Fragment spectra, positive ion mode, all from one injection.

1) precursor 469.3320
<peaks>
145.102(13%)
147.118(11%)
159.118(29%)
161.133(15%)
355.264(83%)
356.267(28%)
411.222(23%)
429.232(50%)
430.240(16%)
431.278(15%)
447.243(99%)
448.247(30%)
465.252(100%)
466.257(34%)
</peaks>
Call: Ion formula probably C30H45O4+. This ion alone may not settle the call. Some main peaks are unassigned, so the spectrum may be mixed. Retention time: 302 s.

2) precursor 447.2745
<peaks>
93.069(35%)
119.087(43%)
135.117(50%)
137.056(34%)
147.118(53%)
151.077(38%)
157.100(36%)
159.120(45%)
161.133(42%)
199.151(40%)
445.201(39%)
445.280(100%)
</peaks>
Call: Ion formula probably C26H39O6+. Retention time: 291 s.

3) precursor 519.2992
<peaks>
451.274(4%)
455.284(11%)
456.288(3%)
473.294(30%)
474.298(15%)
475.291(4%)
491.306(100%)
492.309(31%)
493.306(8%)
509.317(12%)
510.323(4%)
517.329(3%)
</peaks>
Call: Mass differences fit CO to 491.306, CH2O2 to 473.294, CH2O2 + H2O to 455.284. Retention time: 430 s.

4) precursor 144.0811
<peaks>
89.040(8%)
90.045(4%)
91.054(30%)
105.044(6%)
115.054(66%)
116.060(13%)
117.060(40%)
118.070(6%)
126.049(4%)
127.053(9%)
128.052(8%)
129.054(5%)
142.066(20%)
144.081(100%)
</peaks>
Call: Composition C10H10N+; not identified further. This ion alone may not settle the call. Retention time: 159 s.

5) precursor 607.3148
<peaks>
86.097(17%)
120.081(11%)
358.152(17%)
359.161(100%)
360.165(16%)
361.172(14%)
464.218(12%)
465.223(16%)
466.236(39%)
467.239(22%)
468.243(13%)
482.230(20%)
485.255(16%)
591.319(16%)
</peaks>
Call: Ion formula probably C33H43N4O7+. (p = 0.59). Retention time: 255 s.
Peaks: 482.230 C26H32N3O6+ (C7H11NO lost); 464.218 C26H30N3O5+ (C7H13NO2 lost); 361.172 C14H25N4O7+; 359.161 C19H23N2O5+; 358.152 C19H22N2O5+•; 120.081 C8H10N+; 86.097 C5H12N+

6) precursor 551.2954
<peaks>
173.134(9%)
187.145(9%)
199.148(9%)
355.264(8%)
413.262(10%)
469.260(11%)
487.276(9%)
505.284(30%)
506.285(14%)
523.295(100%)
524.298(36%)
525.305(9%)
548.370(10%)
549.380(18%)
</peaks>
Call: Not annotated. Retention time: 285 s.

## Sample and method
Species: Mus musculus
Mass spectrometer: maXis
Preparation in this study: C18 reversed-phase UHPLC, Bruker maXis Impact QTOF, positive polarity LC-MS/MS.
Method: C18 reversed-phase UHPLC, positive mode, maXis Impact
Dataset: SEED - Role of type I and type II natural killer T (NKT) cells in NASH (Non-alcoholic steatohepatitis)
